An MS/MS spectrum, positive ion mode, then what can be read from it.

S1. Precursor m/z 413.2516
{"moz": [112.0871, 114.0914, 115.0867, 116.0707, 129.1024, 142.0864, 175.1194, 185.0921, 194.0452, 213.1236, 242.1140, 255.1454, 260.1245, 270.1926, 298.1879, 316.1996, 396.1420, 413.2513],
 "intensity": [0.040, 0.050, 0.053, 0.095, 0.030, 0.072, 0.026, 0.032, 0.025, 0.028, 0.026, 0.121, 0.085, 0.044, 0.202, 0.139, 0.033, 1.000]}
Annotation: C18H33N6O5+; most likely C18H32N6O5 as [M+H]+. No structure assigned. A better scan would help confirm this. Retention time: 1.5 min.

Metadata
Source: Variovorax sp. GV035
Acquired on: Q Exactive
Sample metadata: extract: methanol-water (1:1); material: culture supernatant; method: C18 reverse phase, positive mode, Q Exactive; strain: Variovorax sp. GV035; medium: R2A
Study: Populus trees 153 microbial isolates
MassIVE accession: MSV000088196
